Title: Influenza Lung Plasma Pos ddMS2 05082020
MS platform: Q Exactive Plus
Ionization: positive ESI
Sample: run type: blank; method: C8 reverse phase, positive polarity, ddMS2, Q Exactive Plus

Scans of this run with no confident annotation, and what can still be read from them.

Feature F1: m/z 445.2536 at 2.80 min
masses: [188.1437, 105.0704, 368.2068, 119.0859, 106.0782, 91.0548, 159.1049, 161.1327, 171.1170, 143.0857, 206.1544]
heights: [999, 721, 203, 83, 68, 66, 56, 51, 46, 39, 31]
By mass alone: 161.1327 C12H17+, 119.0859 C9H11+, 105.0704 C8H9+, 91.0548 C7H7+. Candidate ion formulas, none certain: C21H37N2O8+ 0.42.

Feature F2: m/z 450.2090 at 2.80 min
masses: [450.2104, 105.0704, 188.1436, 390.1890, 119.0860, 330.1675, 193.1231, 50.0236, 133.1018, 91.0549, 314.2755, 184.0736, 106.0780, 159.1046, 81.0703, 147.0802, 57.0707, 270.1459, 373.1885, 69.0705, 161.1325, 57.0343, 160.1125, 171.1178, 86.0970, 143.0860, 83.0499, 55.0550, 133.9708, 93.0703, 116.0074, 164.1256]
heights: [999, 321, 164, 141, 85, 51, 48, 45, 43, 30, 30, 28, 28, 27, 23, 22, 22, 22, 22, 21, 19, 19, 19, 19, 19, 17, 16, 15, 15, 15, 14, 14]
By mass alone: 171.1178 C13H15+, 161.1325 C12H17+, 160.1125 C11H14N+, 143.0860 C11H11+, 133.1018 C10H13+, 119.0860 C9H11+, 105.0704 C8H9+, 91.0549 C7H7+, 86.0970 C5H12N+, 81.0703 C6H9+, 69.0705 C5H9+, 57.0707 C4H9+, 57.0343 C3H5O+.

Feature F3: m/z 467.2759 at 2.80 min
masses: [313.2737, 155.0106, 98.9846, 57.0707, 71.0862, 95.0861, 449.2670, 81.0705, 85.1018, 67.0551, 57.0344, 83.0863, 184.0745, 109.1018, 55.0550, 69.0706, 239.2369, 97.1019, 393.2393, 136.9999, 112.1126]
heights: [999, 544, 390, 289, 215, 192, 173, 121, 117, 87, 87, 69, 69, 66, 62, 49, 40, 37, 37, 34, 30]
Tentative composition C22H44O8P+. Estimated probability 0.68.
Peak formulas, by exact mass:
449.2670: C22H42O7P+ (H2O lost)
313.2737: C19H37O3+
155.0106: C3H8O5P+
109.1018: C8H13+
98.9846: H4O4P+
95.0861: C7H11+
85.1018: C6H13+
83.0863: C6H11+
81.0705: C6H9+
71.0862: C5H11+
69.0706: C5H9+
67.0551: C5H7+
57.0707: C4H9+
57.0344: C3H5O+
55.0550: C4H7+

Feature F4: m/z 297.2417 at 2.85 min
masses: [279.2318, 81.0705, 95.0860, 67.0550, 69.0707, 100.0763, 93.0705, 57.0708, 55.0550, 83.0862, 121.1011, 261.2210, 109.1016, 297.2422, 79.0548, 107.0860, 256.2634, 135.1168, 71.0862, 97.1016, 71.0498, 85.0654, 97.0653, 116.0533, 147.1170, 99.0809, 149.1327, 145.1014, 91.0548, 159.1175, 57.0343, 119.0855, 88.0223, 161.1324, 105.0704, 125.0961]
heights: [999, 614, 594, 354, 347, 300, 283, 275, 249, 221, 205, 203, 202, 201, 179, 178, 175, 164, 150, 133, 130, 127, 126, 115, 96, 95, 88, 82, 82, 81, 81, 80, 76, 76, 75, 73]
Ion formula C18H33O3+; adduct and structure open. Estimated probability 1.00.
Peak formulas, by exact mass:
297.2422: C18H33O3+ precursor
161.1324: C12H17+
159.1175: C12H15+
149.1327: C11H17+
147.1170: C11H15+
145.1014: C11H13+
135.1168: C10H15+
125.0961: C8H13O+
121.1011: C9H13+
119.0855: C9H11+
109.1016: C8H13+
107.0860: C8H11+
105.0704: C8H9+
99.0809: C6H11O+
97.1016: C7H13+
97.0653: C6H9O+
95.0860: C7H11+
93.0705: C7H9+
91.0548: C7H7+
85.0654: C5H9O+
83.0862: C6H11+
81.0705: C6H9+
79.0548: C6H7+
71.0862: C5H11+
71.0498: C4H7O+
69.0707: C5H9+
67.0550: C5H7+
57.0708: C4H9+
57.0343: C3H5O+
55.0550: C4H7+

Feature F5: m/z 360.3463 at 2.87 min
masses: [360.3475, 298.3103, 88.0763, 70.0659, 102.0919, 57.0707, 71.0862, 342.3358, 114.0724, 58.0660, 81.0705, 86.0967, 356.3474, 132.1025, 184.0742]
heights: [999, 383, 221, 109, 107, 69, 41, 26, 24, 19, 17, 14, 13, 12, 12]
Ion C21H46NO3+, likely [M+H]+ of C21H45NO3; structure open. Estimated probability 0.98.
Possible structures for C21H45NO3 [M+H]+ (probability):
CCCCCCCCCCCCCCCN(CCO)CCOCCO (in silico) (22%)
not listed (78%)
Peak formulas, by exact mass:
360.3475: C21H46NO3+ precursor
102.0919: C5H12NO+
88.0763: C4H10NO+
81.0705: C6H9+
71.0862: C5H11+
70.0659: C4H8N+
58.0660: C3H8N+
57.0707: C4H9+

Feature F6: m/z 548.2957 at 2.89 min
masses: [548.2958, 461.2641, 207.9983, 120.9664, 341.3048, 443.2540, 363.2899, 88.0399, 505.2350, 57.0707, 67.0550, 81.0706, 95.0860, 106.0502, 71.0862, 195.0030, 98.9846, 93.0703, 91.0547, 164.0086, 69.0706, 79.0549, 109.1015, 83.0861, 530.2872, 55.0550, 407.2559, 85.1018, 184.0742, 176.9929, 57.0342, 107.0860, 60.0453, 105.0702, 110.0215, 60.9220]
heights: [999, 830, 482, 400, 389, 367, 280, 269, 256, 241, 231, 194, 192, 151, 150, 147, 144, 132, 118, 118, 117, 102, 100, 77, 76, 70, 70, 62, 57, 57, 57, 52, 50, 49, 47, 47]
Ion formula C24H48NNaO9P+; adduct and structure open. Likely class: Glycerophospholipids. Estimated probability 0.98.
Peak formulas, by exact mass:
548.2958: C24H48NNaO9P+ precursor
530.2872: C24H46NNaO8P+ (H2O lost)
443.2540: C21H41NaO6P+
207.9983: C3H8NNaO6P+
195.0030: C3H9NaO6P+
176.9929: C3H7NaO5P+
164.0086: C2H8NNaO4P+
110.0215: C3H5NNaO2+
109.1015: C8H13+
107.0860: C8H11+
106.0502: C3H8NO3+
105.0702: C8H9+
95.0860: C7H11+
93.0703: C7H9+
91.0547: C7H7+
88.0399: C3H6NO2+
85.1018: C6H13+
83.0861: C6H11+
81.0706: C6H9+
79.0549: C6H7+
71.0862: C5H11+
69.0706: C5H9+
67.0550: C5H7+
60.0453: C2H6NO+
57.0707: C4H9+
57.0342: C3H5O+
55.0550: C4H7+

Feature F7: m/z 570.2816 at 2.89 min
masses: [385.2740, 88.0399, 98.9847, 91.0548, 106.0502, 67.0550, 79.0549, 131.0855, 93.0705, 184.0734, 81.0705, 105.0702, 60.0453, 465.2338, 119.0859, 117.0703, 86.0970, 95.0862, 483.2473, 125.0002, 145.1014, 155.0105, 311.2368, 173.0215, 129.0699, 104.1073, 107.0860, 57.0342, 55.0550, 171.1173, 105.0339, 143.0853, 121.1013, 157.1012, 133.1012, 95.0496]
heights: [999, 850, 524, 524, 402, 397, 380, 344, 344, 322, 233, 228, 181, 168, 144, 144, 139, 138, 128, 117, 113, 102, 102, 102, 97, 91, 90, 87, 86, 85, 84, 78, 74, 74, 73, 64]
Ion formula C28H45NO9P+; adduct and structure open. Estimated probability 1.00.
Peak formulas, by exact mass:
311.2368: C15H36O4P+
184.0734: C5H15NO4P+
173.0215: C3H10O6P+
171.1173: C13H15+
157.1012: C12H13+
155.0105: C3H8O5P+
145.1014: C11H13+
143.0853: C11H11+
133.1012: C10H13+
131.0855: C10H11+
129.0699: C10H9+
125.0002: C2H6O4P+
121.1013: C9H13+
119.0859: C9H11+
117.0703: C9H9+
107.0860: C8H11+
106.0502: C3H8NO3+
105.0702: C8H9+
105.0339: C7H5O+
104.1073: C5H14NO+
98.9847: H4O4P+
95.0862: C7H11+
95.0496: C6H7O+
93.0705: C7H9+
91.0548: C7H7+
88.0399: C3H6NO2+
86.0970: C5H12N+
81.0705: C6H9+
79.0549: C6H7+
67.0550: C5H7+
60.0453: C2H6NO+
57.0342: C3H5O+
55.0550: C4H7+

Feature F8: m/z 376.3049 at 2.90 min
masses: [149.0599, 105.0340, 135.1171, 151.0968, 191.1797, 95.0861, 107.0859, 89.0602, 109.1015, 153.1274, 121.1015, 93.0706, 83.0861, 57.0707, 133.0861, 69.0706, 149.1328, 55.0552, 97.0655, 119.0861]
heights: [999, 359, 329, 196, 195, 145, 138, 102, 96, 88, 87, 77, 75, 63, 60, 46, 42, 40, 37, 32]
Ion C20H42NO5+, likely [M+NH4]+ of C20H38O5; structure open. Estimated probability 0.85.
Peak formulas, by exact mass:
191.1797: C14H23+
153.1274: C10H17O+
151.0968: C6H15O4+
149.1328: C11H17+
149.0599: C9H9O2+
135.1171: C10H15+
121.1015: C9H13+
109.1015: C8H13+
107.0859: C8H11+
105.0340: C7H5O+
95.0861: C7H11+
93.0706: C7H9+
83.0861: C6H11+
69.0706: C5H9+
57.0707: C4H9+
55.0552: C4H7+

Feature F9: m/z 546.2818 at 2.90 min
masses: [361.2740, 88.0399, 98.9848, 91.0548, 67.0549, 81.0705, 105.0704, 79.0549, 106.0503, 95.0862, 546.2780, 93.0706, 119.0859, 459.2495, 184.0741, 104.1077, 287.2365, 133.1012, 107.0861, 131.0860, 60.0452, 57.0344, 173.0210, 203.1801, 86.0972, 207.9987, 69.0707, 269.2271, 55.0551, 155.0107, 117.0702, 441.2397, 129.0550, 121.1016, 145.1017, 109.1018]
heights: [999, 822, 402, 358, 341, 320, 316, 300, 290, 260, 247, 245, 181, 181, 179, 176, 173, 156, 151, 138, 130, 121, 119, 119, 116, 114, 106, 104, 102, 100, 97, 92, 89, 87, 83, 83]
A weak lead: LPS 20:4, C26H44NO9P, [M+H]+. Estimated probability 0.67.
Peak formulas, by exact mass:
361.2740: C23H37O3+
269.2271: C20H29+
203.1801: C15H23+
184.0741: C5H15NO4P+
173.0210: C3H10O6P+
155.0107: C3H8O5P+
145.1017: C11H13+
133.1012: C10H13+
131.0860: C10H11+
129.0550: C6H9O3+
121.1016: C9H13+
119.0859: C9H11+
117.0702: C9H9+
109.1018: C8H13+
107.0861: C8H11+
106.0503: C3H8NO3+
105.0704: C8H9+
104.1077: C5H14NO+
98.9848: H4O4P+
95.0862: C7H11+
93.0706: C7H9+
91.0548: C7H7+
88.0399: C3H6NO2+
86.0972: C5H12N+
81.0705: C6H9+
79.0549: C6H7+
69.0707: C5H9+
67.0549: C5H7+
60.0452: C2H6NO+
57.0344: C3H5O+
55.0551: C4H7+

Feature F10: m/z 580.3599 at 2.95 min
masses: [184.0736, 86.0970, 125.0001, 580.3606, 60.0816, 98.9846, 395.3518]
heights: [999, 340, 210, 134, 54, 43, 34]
Ion C28H55NO9P+, likely [M+H]+ of C28H54NO9P; structure open. Estimated probability 0.79.
Peak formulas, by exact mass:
580.3606: C28H55NO9P+ precursor
184.0736: C5H15NO4P+
125.0001: C2H6O4P+
98.9846: H4O4P+
86.0970: C5H12N+
60.0816: C3H10N+

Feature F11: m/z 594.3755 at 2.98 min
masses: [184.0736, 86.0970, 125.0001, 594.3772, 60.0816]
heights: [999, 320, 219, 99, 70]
Probably PC 21:1;O, C29H57NO9P, as [M]+. Estimated probability 0.85.
Peak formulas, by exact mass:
594.3772: C29H57NO9P+ precursor
184.0736: C5H15NO4P+
125.0001: C2H6O4P+
86.0970: C5H12N+
60.0816: C3H10N+

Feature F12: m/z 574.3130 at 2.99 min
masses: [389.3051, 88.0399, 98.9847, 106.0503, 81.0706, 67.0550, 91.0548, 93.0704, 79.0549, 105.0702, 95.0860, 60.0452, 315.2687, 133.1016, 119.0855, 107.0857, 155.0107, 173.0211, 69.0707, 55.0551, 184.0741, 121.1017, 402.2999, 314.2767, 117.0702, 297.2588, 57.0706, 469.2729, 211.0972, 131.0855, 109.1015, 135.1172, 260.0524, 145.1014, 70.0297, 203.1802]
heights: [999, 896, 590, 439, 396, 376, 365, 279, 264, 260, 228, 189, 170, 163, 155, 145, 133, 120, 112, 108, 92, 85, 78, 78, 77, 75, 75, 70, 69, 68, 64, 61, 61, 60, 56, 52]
A weak lead: LPS 22:4, C28H48NO9P, [M+H]+. Estimated probability 0.68.
Peak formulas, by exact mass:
469.2729: C25H42O6P+
389.3051: C25H41O3+
315.2687: C22H35O+
297.2588: C22H33+
211.0972: C11H15O4+
203.1802: C15H23+
184.0741: C5H15NO4P+
173.0211: C3H10O6P+
155.0107: C3H8O5P+
145.1014: C11H13+
135.1172: C10H15+
133.1016: C10H13+
131.0855: C10H11+
121.1017: C9H13+
119.0855: C9H11+
117.0702: C9H9+
109.1015: C8H13+
107.0857: C8H11+
106.0503: C3H8NO3+
105.0702: C8H9+
98.9847: H4O4P+
95.0860: C7H11+
93.0704: C7H9+
91.0548: C7H7+
88.0399: C3H6NO2+
81.0706: C6H9+
79.0549: C6H7+
70.0297: C3H4NO+
69.0707: C5H9+
67.0550: C5H7+
60.0452: C2H6NO+
57.0706: C4H9+
55.0551: C4H7+

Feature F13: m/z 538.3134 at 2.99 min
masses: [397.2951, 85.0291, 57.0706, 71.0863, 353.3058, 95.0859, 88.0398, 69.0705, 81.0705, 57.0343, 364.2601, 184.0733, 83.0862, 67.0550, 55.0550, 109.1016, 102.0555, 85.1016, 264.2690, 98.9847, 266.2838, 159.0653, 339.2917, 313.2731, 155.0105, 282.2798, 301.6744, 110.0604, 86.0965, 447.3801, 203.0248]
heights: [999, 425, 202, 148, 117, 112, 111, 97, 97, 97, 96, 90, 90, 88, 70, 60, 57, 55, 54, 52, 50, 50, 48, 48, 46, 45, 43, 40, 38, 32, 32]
Tentative composition C25H49NO9P+. Estimated probability 0.82.
Peak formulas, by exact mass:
397.2951: C23H41O5+
353.3058: C22H41O3+
339.2917: C21H39O3+
282.2798: C18H36NO+
264.2690: C18H34N+
184.0733: C5H15NO4P+
159.0653: C7H11O4+
155.0105: C3H8O5P+
110.0604: C6H8NO+
109.1016: C8H13+
102.0555: C4H8NO2+
98.9847: H4O4P+
95.0859: C7H11+
88.0398: C3H6NO2+
85.1016: C6H13+
85.0291: C4H5O2+
83.0862: C6H11+
81.0705: C6H9+
71.0863: C5H11+
69.0705: C5H9+
67.0550: C5H7+
57.0706: C4H9+
57.0343: C3H5O+
55.0550: C4H7+

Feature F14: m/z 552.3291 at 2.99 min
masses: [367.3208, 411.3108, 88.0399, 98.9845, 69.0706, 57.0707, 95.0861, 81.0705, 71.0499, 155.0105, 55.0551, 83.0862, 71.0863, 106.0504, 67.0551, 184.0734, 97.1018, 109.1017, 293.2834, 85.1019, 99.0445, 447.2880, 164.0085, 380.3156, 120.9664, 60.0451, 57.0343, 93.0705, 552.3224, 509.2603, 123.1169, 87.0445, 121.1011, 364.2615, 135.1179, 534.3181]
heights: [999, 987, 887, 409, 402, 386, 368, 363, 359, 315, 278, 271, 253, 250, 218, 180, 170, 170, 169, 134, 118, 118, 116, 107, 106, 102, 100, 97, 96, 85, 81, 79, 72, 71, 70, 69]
Tentative composition C26H51NO9P+. Likely class: Glycerophospholipids. Estimated probability 0.85.
Peak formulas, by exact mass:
447.2880: C23H44O6P+
411.3108: C24H43O5+
367.3208: C23H43O3+
364.2615: C18H39NO4P+
184.0734: C5H15NO4P+
155.0105: C3H8O5P+
135.1179: C10H15+
123.1169: C9H15+
121.1011: C9H13+
109.1017: C8H13+
106.0504: C3H8NO3+
99.0445: C5H7O2+
98.9845: H4O4P+
97.1018: C7H13+
95.0861: C7H11+
93.0705: C7H9+
88.0399: C3H6NO2+
87.0445: C4H7O2+
85.1019: C6H13+
83.0862: C6H11+
81.0705: C6H9+
71.0863: C5H11+
71.0499: C4H7O+
69.0706: C5H9+
67.0551: C5H7+
60.0451: C2H6NO+
57.0707: C4H9+
57.0343: C3H5O+
55.0551: C4H7+

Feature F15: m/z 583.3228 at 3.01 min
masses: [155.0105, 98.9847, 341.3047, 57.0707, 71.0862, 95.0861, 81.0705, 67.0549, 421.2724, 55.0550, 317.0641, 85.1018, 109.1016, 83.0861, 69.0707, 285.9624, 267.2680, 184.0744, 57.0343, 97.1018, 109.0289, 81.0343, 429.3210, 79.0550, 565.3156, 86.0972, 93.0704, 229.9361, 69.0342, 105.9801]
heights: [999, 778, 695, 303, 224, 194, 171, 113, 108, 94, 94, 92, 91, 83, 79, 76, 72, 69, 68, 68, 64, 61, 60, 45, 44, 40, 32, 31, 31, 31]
Probably LPI 18:0, C27H53O12P, as [M+H-H2O]+. Estimated probability 0.84.
Peak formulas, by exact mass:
565.3156: C27H50O10P+ (H2O lost)
421.2724: C21H42O6P+
317.0641: C9H18O10P+
155.0105: C3H8O5P+
109.1016: C8H13+
109.0289: C6H5O2+
98.9847: H4O4P+
97.1018: C7H13+
95.0861: C7H11+
85.1018: C6H13+
83.0861: C6H11+
81.0705: C6H9+
81.0343: C5H5O+
79.0550: C6H7+
71.0862: C5H11+
69.0707: C5H9+
67.0549: C5H7+
57.0707: C4H9+
57.0343: C3H5O+
55.0550: C4H7+

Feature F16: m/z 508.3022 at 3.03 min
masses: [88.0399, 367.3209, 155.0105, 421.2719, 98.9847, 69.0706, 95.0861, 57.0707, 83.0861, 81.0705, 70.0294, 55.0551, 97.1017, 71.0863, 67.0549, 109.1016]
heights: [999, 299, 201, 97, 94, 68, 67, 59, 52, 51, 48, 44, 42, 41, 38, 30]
Tentative composition C24H47NO8P+. Likely class: Glycerophospholipids. Estimated probability 0.81.
Peak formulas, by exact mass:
421.2719: C21H42O6P+ (C3H5NO2 lost)
367.3209: C23H43O3+
155.0105: C3H8O5P+
98.9847: H4O4P+
97.1017: C7H13+
95.0861: C7H11+
88.0399: C3H6NO2+
83.0861: C6H11+
81.0705: C6H9+
71.0863: C5H11+
70.0294: C3H4NO+
69.0706: C5H9+
57.0707: C4H9+
55.0551: C4H7+
